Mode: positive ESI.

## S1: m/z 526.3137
57.034: 0.06 <C3H5O+>; 57.071: 0.33 <C4H9+>; 60.045: 0.16 <C2H6NO+>; 67.055: 0.07 <C5H7+>; 69.070: 0.08 <C5H9+>; 71.086: 0.21 <C5H11+>; 81.070: 0.10 <C6H9+>; 83.086: 0.08 <C6H11+>; 85.102: 0.12 <C6H13+>; 88.040: 0.84 <C3H6NO2+>; 95.086: 0.12 <C7H11+>; 97.101: 0.06 <C7H13+>; 98.984: 0.37 <H4O4P+>; 106.050: 0.40 <C3H8NO3+>; 109.101: 0.05 <C8H13+>; 155.010: 0.32 <C3H8O5P+>; 173.021: 0.06 <C3H10O6P+>; 341.304: 1.00; 342.307: 0.22; 354.299: 0.10; 421.270: 0.25 <C21H42O6P+>; 422.274: 0.06
Call: Composition C24H49NO9P+; not identified further. RT = 187 s

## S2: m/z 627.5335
55.055: 0.25 <C4H7+>; 57.071: 0.76 <C4H9+>; 67.055: 0.70 <C5H7+>; 69.070: 0.29 <C5H9+>; 71.086: 0.48 <C5H11+>; 79.055: 0.50 <C6H7+>; 81.070: 0.60 <C6H9+>; 83.086: 0.16 <C6H11+>; 85.102: 0.27 <C6H13+>; 91.055: 0.82 <C7H7+>; 93.070: 0.36 <C7H9+>; 95.086: 0.63 <C7H11+>; 97.101: 0.16 <C7H13+>; 105.070: 0.44 <C8H9+>; 109.101: 0.24 <C8H13+>; 117.070: 0.15 <C9H9+>; 119.086: 0.32 <C9H11+>; 133.101: 0.18 <C10H13+>; 203.179: 0.18 <C15H23+>; 341.304: 1.00; 342.308: 0.20; 627.533: 0.59 <C41H71O4+ (precursor)>
Call: Tentative composition C41H71O4+. RT = 188 s

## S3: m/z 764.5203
57.071: 0.11 <C4H9+>; 60.081: 0.07 <C3H10N+>; 67.055: 0.13 <C5H7+>; 71.086: 0.07 <C5H11+>; 79.055: 0.10 <C6H7+>; 81.070: 0.10 <C6H9+>; 86.097: 0.33 <C5H12N+>; 87.100: 0.05; 91.055: 0.13 <C7H7+>; 93.070: 0.07 <C7H9+>; 95.086: 0.09 <C7H11+>; 105.070: 0.06 <C8H9+>; 117.070: 0.05 <C9H9+>; 119.086: 0.04 <C9H11+>; 125.000: 0.21 <C2H6O4P+>; 131.085: 0.04 <C10H11+>; 184.073: 1.00 <C5H15NO4P+>; 185.077: 0.19; 186.077: 0.09; 623.502: 0.31; 624.505: 0.12; 625.514: 0.05
Call: Tentative composition C43H75NO8P+. RT = 193 s

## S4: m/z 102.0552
55.055: 0.06; 56.050: 0.18 <C3H6N+ (CH2O2 lost)>; 57.034: 0.11 <C3H5O+ (CH3NO lost)>; 57.071: 0.04; 58.066: 0.15 <C3H8N+ (CO2 lost)>; 59.061: 0.36; 60.045: 0.21 <C2H6NO+ (C2H2O lost)>; 84.045: 0.12 <C4H6NO+ (H2O lost)>; 85.029: 1.00 <C4H5O2+ (NH3 lost)>; 86.032: 0.05; 100.076: 0.17; 102.055: 0.28 <C4H8NO2+ (precursor)>
Call: Ion C4H8NO2+, likely [M+H]+ of C4H7NO2; structure open. RT = 194 s.
Ranked candidates for C4H7NO2 [M+H]+: Acetoacetamide, CC(=O)CC(N)=O (0.36) | none of these (0.64)

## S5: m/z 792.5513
57.071: 0.13 <C4H9+>; 60.081: 0.06 <C3H10N+>; 67.055: 0.17 <C5H7+>; 69.070: 0.08 <C5H9+>; 71.086: 0.08 <C5H11+>; 79.055: 0.13 <C6H7+>; 81.070: 0.14 <C6H9+>; 86.097: 0.32 <C5H12N+>; 91.055: 0.18 <C7H7+>; 93.070: 0.10 <C7H9+>; 95.086: 0.12 <C7H11+>; 105.070: 0.08 <C8H9+>; 117.070: 0.06 <C9H9+>; 125.000: 0.23 <C2H6O4P+>; 131.085: 0.05 <C10H11+>; 184.073: 1.00 <C5H15NO4P+>; 185.077: 0.15; 186.077: 0.09; 650.522: 0.10; 651.533: 0.37; 652.536: 0.15; 653.542: 0.05
Call: Tentative composition C45H79NO8P+. RT = 194 s

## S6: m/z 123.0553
78.034: 0.01 <C5H4N+ (CH3NO lost)>; 80.050: 0.18 <C5H6N+ (HNCO lost)>; 81.053: 0.01; 83.061: 0.02; 95.049: 0.01; 96.045: 0.07 <C5H6NO+ (HCN lost)>; 105.070: 0.03; 106.029: 0.01 <C6H4NO+ (NH3 lost)>; 107.060: 0.01; 123.055: 1.00 <C6H7N2O+ (precursor)>
Call: [M+H]+ of C6H6N2O; best candidate, uncertain: Nicotinamide, NC(=O)c1cccnc1. RT = 196 s.
Ranked candidates for C6H6N2O [M+H]+: Nicotinamide, NC(=O)c1cccnc1 (0.58) | none of these (0.42)

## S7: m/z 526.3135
55.055: 0.07 <C4H7+>; 57.034: 0.09 <C3H5O+>; 57.071: 0.41 <C4H9+>; 60.045: 0.15 <C2H6NO+>; 67.055: 0.06 <C5H7+>; 69.071: 0.06 <C5H9+>; 71.086: 0.25 <C5H11+>; 81.070: 0.10 <C6H9+>; 85.101: 0.12 <C6H13+>; 88.040: 0.88 <C3H6NO2+>; 95.086: 0.14 <C7H11+>; 98.984: 0.45 <H4O4P+>; 106.050: 0.39 <C3H8NO3+>; 109.101: 0.06 <C8H13+>; 155.010: 0.34 <C3H8O5P+>; 163.111: 0.17 <C11H15O+>; 173.021: 0.07 <C3H10O6P+>; 341.304: 1.00; 342.307: 0.22; 354.301: 0.11 <C21H40NO3+>; 421.270: 0.26; 422.273: 0.06
Call: Composition C24H49NO9P+; not identified further. RT = 198 s

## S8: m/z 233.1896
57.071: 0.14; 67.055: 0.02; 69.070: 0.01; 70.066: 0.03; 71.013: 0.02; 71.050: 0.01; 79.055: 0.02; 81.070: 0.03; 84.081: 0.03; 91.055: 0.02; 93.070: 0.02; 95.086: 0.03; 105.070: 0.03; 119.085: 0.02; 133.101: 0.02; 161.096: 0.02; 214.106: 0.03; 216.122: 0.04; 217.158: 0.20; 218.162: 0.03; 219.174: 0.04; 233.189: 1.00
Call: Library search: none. No confident formula. By mass alone: 133.101 C10H13+, 119.085 C9H11+, 105.070 C8H9+, 95.086 C7H11+, 93.070 C7H9+, 91.055 C7H7+, 81.070 C6H9+, 79.055 C6H7+, 71.050 C4H7O+, 69.070 C5H9+, 67.055 C5H7+, 57.071 C4H9+. RT = 199 s

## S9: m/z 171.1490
55.055: 0.17 <C4H7+>; 69.070: 0.09 <C5H9+>; 70.066: 0.07 <C4H8N+>; 72.045: 0.75 <C3H6NO+ (C6H13N lost)>; 72.081: 0.07 <C4H10N+ (C5H9NO lost)>; 83.086: 0.18 <C6H11+ (C3H8N2O lost)>; 84.045: 1.00 <C4H6NO+ (C5H13N lost)>; 86.097: 0.65 <C5H12N+ (C4H7NO lost)>; 89.071: 0.70 <C3H9N2O+ (C6H10 lost)>; 92.050: 0.38 <C6H6N+ (C3H13NO lost)>; 93.058: 0.53 <C6H7N+•>; 98.060: 0.07 <C5H8NO+ (C4H11N lost)>; 114.055: 0.09; 124.076: 0.09; 126.055: 0.10; 126.091: 0.16 <C7H12NO+ (C2H7N lost)>; 128.071: 0.06; 130.050: 0.81; 132.102: 0.16; 142.086: 0.06; 152.070: 0.10; 171.149: 0.82 <C9H19N2O+ (precursor)>
Call: Tentative composition C9H19N2O+. RT = 201 s

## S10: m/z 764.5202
55.055: 0.05 <C4H7+>; 57.071: 0.12 <C4H9+>; 60.081: 0.07 <C3H10N+>; 67.055: 0.15 <C5H7+>; 71.086: 0.09 <C5H11+>; 79.055: 0.11 <C6H7+>; 81.070: 0.10 <C6H9+>; 86.097: 0.32 <C5H12N+>; 87.100: 0.07; 91.055: 0.16 <C7H7+>; 93.070: 0.08 <C7H9+>; 95.086: 0.11 <C7H11+>; 98.985: 0.05 <H4O4P+>; 105.070: 0.08 <C8H9+>; 125.000: 0.22 <C2H6O4P+>; 131.086: 0.06 <C10H11+>; 184.073: 1.00 <C5H15NO4P+>; 185.077: 0.17; 186.078: 0.08; 623.502: 0.33; 624.505: 0.14; 625.514: 0.06
Call: Tentative composition C43H75NO8P+. RT = 204 s

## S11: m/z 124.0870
80.050: 0.46 <C5H6N+ (CH4N2 lost)>; 81.053: 0.03; 82.066: 0.02 <C5H8N+ (CH2N2 lost)>; 83.061: 0.07 <C4H7N2+ (C2H3N lost)>; 84.045: 0.03; 96.045: 0.17; 105.070: 0.03; 106.029: 0.04; 107.061: 0.03 <C6H7N2+ (NH3 lost)>; 108.044: 0.03; 124.087: 1.00 <C6H10N3+ (precursor)>
Call: Ion C6H10N3+, likely [M+H]+ of C6H9N3; structure open. RT = 205 s.
Ranked candidates for C6H9N3 [M+H]+: 2-amino-4,6-dimethylpyrimidine, Cc1cc(C)nc(N)n1 (0.30) | 2,5-dimethylpyrimidin-4-amine, Cc1ncc(C)c(N)n1 (0.06) | benzene-1,3,5-triamine, Nc1cc(N)cc(N)c1 (0.04) | none of these (0.60)

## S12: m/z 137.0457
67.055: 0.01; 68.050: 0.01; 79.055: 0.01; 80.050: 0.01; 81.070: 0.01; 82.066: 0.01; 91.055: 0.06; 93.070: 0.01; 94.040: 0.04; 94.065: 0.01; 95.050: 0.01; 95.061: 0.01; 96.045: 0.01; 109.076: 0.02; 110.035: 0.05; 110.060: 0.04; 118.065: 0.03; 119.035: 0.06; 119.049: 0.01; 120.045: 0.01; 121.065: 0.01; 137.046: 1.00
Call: Ion C5H5N4O+, likely [M+H]+ of C5H4N4O; structure open. RT = 205 s

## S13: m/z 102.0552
55.055: 0.07; 56.050: 0.19 <C3H6N+ (CH2O2 lost)>; 57.034: 0.10 <C3H5O+ (CH3NO lost)>; 58.066: 0.15 <C3H8N+ (CO2 lost)>; 59.061: 0.70; 60.045: 0.27 <C2H6NO+ (C2H2O lost)>; 60.081: 0.05; 74.061: 0.04 <C3H8NO+ (CO lost)>; 84.045: 0.12 <C4H6NO+ (H2O lost)>; 85.029: 1.00 <C4H5O2+ (NH3 lost)>; 86.032: 0.05; 100.076: 0.22; 102.055: 0.30 <C4H8NO2+ (precursor)>
Call: Ion C4H8NO2+, likely [M+H]+ of C4H7NO2; structure open. RT = 205 s.
Ranked candidates for C4H7NO2 [M+H]+: Acetoacetamide, CC(=O)CC(N)=O (0.36) | none of these (0.64)

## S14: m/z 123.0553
70.088: 0.01; 78.034: 0.01 <C5H4N+ (CH3NO lost)>; 80.050: 0.18 <C5H6N+ (HNCO lost)>; 81.045: 0.01 <C4H5N2+ (C2H2O lost)>; 81.053: 0.01; 83.061: 0.04; 96.045: 0.06 <C5H6NO+ (HCN lost)>; 105.070: 0.04; 106.029: 0.01 <C6H4NO+ (NH3 lost)>; 107.061: 0.01; 123.055: 1.00 <C6H7N2O+ (precursor)>
Call: Likely Nicotinamide, NC(=O)c1cccnc1 (C6H6N2O, [M+H]+). Likely class: Pyridines and derivatives. RT = 208 s.
Ranked candidates for C6H6N2O [M+H]+: Nicotinamide, NC(=O)c1cccnc1 (0.86) | none of these (0.14)

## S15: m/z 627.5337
55.055: 0.27 <C4H7+>; 57.071: 0.73 <C4H9+>; 67.055: 0.66 <C5H7+>; 69.070: 0.28 <C5H9+>; 71.086: 0.48 <C5H11+>; 79.055: 0.48 <C6H7+>; 81.070: 0.60 <C6H9+>; 83.086: 0.21 <C6H11+>; 85.102: 0.26 <C6H13+>; 91.055: 0.83 <C7H7+>; 93.070: 0.39 <C7H9+>; 95.086: 0.62 <C7H11+>; 97.101: 0.15 <C7H13+>; 105.070: 0.42 <C8H9+>; 107.086: 0.15 <C8H11+>; 109.101: 0.25 <C8H13+>; 119.086: 0.32 <C9H11+>; 133.101: 0.18 <C10H13+>; 203.179: 0.18 <C15H23+>; 341.304: 1.00; 342.308: 0.24; 627.533: 0.71 <C41H71O4+ (precursor)>
Call: Tentative composition C41H71O4+. RT = 210 s

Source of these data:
MS platform: Q Exactive Plus
Method: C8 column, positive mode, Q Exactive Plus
Run type: blank
Title: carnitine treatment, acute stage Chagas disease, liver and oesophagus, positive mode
